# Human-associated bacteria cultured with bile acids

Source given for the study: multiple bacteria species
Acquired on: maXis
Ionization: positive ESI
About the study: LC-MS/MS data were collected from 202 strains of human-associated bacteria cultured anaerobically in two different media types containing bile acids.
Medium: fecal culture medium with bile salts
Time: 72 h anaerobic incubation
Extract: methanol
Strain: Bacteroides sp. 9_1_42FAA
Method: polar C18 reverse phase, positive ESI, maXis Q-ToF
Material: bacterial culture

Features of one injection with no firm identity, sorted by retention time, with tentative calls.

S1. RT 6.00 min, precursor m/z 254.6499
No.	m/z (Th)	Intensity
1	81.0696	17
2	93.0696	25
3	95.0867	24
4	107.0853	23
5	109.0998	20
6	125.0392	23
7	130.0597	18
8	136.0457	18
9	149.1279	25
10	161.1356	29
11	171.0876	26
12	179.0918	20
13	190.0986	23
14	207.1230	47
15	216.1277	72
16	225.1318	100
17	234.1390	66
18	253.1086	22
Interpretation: Unassigned.

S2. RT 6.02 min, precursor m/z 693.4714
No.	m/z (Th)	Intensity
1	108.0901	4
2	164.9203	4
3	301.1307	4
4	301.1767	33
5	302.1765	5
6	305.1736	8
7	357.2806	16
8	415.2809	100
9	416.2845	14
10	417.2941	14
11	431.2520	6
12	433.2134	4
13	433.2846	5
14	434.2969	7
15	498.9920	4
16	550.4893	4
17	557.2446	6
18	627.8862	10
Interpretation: Ion formula probably C41H66NaO7+. This ion alone may not settle the call. Confidence 0.80.
Annotated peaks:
  301.1767: C17H26NaO3+
  357.2806: C24H37O2+
  415.2809: C24H40NaO4+

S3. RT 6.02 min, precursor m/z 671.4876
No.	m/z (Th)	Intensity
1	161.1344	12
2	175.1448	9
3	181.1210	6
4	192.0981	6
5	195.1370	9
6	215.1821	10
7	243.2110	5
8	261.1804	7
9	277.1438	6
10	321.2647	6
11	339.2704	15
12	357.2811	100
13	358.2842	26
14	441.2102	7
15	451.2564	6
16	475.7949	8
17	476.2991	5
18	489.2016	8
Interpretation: C41H67O7+; most likely C41H66O7 as [M+H]+. No structure assigned. Confidence 0.71.
Annotated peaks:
  243.2110: C18H27+
  277.1438: C16H21O4+
  321.2647: C17H37O5+
  339.2704: C24H35O+
  357.2811: C24H37O2+
Chance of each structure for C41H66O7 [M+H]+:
  CC(CCC(=O)O)C1CCC2C3CCC4CC(OC5OC6OC(C)(C)C7CCC8C(C)CCC(C5C)C68O7)CCC4(C)C3CC(O)C12C (32%)
  not listed (68%)

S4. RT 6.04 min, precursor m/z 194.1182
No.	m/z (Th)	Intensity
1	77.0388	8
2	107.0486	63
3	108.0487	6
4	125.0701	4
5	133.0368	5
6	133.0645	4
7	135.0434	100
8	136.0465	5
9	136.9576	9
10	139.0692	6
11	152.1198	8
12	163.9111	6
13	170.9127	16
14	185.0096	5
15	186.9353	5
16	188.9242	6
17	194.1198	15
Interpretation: Ion formula C11H16NO2+; adduct and structure open. A better scan would help confirm this. Confidence 0.98.
Annotated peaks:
  77.0388: C6H5+ (C5H11NO2 lost)
  107.0486: C7H7O+ (C4H9NO lost)
  135.0434: C8H7O2+ (C3H9N lost)
  194.1198: C11H16NO2+ (precursor)

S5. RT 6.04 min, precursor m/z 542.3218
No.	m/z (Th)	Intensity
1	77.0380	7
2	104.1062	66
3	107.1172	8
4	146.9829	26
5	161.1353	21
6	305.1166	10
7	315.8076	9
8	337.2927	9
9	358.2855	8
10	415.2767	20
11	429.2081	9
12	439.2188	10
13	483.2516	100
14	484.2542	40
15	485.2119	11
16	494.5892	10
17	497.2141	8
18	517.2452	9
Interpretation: Tentatively the lipid LPC 18:2 (C26H50NO7P, [M+Na]+). Confidence 0.58.
Annotated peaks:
  77.0380: C6H5+
  104.1062: C5H14NO+
  146.9829: C2H5NaO4P+
  305.1166: C13H22O6P+
  483.2516: C23H41NaO7P+ (C3H9N lost)

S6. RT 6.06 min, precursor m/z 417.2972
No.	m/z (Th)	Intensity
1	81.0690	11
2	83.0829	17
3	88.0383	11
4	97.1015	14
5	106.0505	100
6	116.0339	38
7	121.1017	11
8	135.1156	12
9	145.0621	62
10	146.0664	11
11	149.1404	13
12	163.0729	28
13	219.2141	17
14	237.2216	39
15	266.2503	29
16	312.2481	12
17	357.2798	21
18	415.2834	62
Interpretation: Ion formula probably C21H41N2O6+. A better scan would help confirm this.

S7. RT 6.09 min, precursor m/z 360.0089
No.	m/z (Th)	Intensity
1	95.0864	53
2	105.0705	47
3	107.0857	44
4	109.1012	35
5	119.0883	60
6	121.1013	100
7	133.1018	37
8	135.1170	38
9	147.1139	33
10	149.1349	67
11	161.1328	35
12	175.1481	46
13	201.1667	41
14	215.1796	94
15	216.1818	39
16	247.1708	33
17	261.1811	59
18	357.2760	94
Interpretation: Low-mass fragments fit 135.1170 C10H15+, 133.1018 C10H13+, 121.1013 C9H13+, 109.1012 C8H13+, 107.0857 C8H11+, 105.0705 C8H9+, 95.0864 C7H11+.

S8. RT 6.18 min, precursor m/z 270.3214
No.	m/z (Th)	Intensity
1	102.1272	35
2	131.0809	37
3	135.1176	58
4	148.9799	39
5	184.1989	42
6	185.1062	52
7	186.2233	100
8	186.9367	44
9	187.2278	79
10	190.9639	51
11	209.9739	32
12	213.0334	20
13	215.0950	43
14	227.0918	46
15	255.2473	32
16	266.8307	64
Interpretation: Unknown.

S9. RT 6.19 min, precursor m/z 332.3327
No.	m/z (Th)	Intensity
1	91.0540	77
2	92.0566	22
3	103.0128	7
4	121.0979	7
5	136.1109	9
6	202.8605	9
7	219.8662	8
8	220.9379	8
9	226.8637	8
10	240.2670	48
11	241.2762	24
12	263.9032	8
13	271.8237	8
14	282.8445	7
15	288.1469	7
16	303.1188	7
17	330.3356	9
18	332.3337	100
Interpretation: [M]+ of C23H42N; a weak lead is Benzyl-dimethyl-tetradecylammonium, CCCCCCCCCCCCCC[N+](C)(C)Cc1ccccc1 or something close to it.

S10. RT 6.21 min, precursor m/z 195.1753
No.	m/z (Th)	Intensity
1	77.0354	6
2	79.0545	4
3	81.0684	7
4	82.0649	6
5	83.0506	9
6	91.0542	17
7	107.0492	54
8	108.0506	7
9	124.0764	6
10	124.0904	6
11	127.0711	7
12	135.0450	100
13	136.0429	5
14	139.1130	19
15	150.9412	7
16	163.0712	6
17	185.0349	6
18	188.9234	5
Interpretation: C13H23O+; most likely C13H22O as [M+H]+. No structure assigned.

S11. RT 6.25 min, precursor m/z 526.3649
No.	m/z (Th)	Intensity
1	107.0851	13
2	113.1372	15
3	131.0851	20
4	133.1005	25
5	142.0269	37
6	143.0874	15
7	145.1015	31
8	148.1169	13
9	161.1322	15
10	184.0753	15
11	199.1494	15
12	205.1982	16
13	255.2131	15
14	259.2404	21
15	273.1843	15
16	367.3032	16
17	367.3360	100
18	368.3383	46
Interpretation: Low-mass fragments fit 161.1322 C12H17+, 145.1015 C11H13+, 133.1005 C10H13+, 131.0851 C10H11+, 107.0851 C8H11+.

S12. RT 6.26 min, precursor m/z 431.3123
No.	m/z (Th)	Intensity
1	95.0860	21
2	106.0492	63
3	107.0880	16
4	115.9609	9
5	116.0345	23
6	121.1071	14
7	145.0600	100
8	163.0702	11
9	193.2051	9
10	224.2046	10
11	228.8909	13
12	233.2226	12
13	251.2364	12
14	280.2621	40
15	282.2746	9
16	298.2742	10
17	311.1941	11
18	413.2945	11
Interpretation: Ion formula probably C22H43N2O6+. Confidence 0.53.
Annotated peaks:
  95.0860: C7H11+
  106.0492: C3H8NO3+
  116.0345: C4H6NO3+
  145.0600: C5H9N2O3+
  233.2226: C12H29N2O2+ (C10H14O4 lost)
  251.2364: C17H31O+ (C5H12N2O5 lost)
  298.2742: C18H36NO2+ (C4H7NO4 lost)

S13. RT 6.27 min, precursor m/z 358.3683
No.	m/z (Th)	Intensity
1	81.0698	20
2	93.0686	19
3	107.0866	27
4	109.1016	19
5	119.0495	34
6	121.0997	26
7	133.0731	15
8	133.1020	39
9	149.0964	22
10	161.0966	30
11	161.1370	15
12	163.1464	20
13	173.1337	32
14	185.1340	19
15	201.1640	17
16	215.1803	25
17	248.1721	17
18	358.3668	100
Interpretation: Ion formula probably C22H48NO2+. A better scan would help confirm this.

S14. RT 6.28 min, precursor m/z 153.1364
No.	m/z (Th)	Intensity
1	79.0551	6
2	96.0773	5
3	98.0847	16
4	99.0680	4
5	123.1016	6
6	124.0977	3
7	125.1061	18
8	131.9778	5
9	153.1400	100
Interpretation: Neutral losses: C2H4 to 125.1061.

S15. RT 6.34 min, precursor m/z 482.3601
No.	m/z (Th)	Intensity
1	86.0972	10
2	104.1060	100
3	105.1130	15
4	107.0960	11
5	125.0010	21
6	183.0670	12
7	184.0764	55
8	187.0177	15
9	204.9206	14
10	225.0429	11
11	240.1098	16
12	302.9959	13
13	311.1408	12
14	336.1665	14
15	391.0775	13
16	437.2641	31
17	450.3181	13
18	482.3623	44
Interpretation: Ion formula C24H53NO6P+; adduct and structure open. A better scan would help confirm this.

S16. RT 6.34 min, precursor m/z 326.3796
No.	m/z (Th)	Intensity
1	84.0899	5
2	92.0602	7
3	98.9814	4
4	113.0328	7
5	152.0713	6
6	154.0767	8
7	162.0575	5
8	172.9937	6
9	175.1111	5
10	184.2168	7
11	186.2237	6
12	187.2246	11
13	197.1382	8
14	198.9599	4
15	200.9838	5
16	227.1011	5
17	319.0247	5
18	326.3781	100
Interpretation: Ion formula C22H48N+; adduct and structure open. A better scan would help confirm this.

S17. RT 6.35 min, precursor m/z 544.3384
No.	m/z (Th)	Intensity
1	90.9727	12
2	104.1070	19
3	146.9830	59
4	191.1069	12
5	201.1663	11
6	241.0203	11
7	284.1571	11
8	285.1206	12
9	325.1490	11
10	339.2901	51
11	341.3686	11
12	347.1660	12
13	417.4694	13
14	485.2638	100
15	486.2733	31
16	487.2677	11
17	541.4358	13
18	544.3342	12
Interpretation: Tentatively the lipid LPC 18:1 (C26H52NO7P, [M+Na]+). Confidence 0.58.
Annotated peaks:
  104.1070: C5H14NO+
  191.1069: C12H15O2+
  339.2901: C21H39O3+
  485.2638: C23H43NaO7P+ (C3H9N lost)
  544.3342: C26H52NNaO7P+ (precursor)

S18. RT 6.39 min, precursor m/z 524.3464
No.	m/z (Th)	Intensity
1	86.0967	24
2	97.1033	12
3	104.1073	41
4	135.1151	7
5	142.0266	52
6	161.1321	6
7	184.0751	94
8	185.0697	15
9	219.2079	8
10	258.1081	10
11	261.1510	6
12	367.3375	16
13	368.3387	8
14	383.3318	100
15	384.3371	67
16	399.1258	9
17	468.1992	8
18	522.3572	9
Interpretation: Low-mass fragments fit 161.1321 C12H17+, 104.1073 C5H14NO+, 86.0967 C5H12N+.

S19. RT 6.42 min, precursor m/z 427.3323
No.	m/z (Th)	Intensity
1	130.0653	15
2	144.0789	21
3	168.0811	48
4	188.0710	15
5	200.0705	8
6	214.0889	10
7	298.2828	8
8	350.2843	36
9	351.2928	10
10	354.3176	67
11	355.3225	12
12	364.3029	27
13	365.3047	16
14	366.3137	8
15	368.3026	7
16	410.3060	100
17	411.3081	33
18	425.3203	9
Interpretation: C27H43N2O2+; most likely C27H42N2O2 as [M+H]+. No structure assigned. Confidence 0.90.
Annotated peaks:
  130.0653: C9H8N+
  168.0811: C12H10N+
  188.0710: C11H10NO2+
  200.0705: C12H10NO2+
  350.2843: C25H36N+ (C2H7NO2 lost)
  351.2928: C25H37N+•
  354.3176: C25H40N+ (C2H3NO2 lost)
  410.3060: C27H40NO2+ (NH3 lost)
Chance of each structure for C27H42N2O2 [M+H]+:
  CCCCCCCCCCCCCCCC1NC(C(=O)O)Cc2c1[nH]c1ccccc21 (in silico) (21%)
  not listed (79%)

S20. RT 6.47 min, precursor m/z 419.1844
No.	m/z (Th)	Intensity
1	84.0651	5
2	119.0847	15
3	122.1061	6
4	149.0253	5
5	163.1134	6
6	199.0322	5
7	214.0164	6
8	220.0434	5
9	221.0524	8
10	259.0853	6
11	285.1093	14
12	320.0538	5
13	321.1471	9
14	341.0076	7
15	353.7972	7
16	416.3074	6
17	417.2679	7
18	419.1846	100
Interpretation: Ion formula probably C24H28NaO5+.

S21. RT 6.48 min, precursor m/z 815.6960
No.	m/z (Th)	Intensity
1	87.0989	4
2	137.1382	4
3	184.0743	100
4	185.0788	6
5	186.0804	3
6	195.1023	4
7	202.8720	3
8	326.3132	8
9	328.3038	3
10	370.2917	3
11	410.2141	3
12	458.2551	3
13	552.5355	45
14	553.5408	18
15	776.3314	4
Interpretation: C47H96N2O6P+; most likely C47H95N2O6P as [M+H]+. No structure assigned. A better scan would help confirm this. Confidence 0.86.
Annotated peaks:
  184.0743: C5H15NO4P+
  552.5355: C35H70NO3+

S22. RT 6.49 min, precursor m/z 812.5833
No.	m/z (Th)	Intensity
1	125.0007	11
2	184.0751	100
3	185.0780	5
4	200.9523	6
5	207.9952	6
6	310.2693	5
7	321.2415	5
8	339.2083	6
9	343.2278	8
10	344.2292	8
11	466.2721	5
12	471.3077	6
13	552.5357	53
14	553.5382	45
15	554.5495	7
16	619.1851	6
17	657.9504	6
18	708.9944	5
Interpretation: C45H83NO9P+; most likely C45H82NO9P as [M+H]+. No structure assigned. Class: Glycerophospholipids. Confidence 0.74.
Annotated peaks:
  125.0007: C2H6O4P+
  184.0751: C12H10NO+
  321.2415: C20H33O3+
  339.2083: C19H32O3P+
  343.2278: C22H31O3+
  466.2721: C25H41NO5P+
  471.3077: C22H48O8P+
  552.5357: C35H70NO3+
  553.5382: C39H69O+
  554.5495: C35H72NO3+

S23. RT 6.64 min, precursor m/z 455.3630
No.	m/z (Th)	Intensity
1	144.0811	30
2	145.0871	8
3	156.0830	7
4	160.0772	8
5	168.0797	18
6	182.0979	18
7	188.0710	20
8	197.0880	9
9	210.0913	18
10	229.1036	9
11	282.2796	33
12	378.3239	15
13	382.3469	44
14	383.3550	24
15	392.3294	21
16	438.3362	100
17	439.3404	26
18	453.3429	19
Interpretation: C29H47N2O2+; most likely C29H46N2O2 as [M+H]+. No structure assigned. Confidence 0.89.
Annotated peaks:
  144.0811: C10H10N+
  188.0710: C11H10NO2+
  210.0913: C14H12NO+
  282.2796: C18H36NO+ (C11H11NO lost)
  378.3239: C23H42N2O2+•
  382.3469: C27H44N+ (C2H3NO2 lost)
  383.3550: C27H45N+•
  438.3362: C29H44NO2+ (NH3 lost)
Chance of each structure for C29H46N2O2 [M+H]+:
  CCCCCCCCCCCCCCCCCC1NC(C(=O)O)Cc2c1[nH]c1ccccc21 (in silico) (20%)
  not listed (80%)

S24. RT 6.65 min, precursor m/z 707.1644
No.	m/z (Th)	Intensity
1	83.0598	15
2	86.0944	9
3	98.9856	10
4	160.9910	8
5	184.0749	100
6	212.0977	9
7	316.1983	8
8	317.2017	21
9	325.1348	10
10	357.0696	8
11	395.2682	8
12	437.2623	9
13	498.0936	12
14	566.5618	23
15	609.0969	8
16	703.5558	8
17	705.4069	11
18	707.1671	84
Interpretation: Low-mass fragments fit 83.0598 C4H7N2+.

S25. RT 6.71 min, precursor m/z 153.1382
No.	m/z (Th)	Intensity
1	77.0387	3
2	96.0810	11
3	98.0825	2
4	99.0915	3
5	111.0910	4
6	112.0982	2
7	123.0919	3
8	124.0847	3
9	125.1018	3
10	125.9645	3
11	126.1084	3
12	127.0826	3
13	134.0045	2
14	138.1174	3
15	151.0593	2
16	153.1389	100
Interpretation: Ion formula probably C9H17N2+.
